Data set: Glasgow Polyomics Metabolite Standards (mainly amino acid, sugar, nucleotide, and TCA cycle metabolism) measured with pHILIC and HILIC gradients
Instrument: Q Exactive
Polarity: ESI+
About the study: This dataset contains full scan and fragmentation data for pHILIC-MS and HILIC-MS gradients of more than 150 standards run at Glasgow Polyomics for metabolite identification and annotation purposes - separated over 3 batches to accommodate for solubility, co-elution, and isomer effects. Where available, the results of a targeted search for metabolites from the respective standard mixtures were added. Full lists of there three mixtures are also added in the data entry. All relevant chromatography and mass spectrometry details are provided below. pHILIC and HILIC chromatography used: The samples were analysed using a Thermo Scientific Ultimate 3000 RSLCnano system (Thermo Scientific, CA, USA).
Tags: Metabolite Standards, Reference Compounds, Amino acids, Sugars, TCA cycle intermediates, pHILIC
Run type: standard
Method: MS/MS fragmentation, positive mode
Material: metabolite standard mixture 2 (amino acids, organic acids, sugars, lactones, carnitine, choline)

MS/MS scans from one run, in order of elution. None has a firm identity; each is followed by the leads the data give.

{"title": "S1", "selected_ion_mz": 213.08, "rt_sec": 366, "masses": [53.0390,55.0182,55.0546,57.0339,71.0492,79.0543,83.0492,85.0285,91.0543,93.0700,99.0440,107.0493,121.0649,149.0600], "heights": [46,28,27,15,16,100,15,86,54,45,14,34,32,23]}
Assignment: Small ions: 107.0493 C7H7O+, 93.0700 C7H9+, 91.0543 C7H7+, 79.0543 C6H7+, 53.0390 C4H5+. Commonly read as 91.0543 (benzyl or tropylium), though other structures fit.

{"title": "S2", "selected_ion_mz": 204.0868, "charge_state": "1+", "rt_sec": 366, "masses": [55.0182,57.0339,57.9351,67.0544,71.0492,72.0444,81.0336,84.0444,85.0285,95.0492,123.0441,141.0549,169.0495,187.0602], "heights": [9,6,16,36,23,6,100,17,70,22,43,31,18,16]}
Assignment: Small ions: 141.0549 C7H9O3+, 85.0285 C4H5O2+, 81.0336 C5H5O+, 71.0492 C4H7O+, 67.0544 C5H7+.

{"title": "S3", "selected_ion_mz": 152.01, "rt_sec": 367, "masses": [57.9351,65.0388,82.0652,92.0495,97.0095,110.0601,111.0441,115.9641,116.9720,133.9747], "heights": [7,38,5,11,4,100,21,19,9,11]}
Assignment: No confident match or formula.
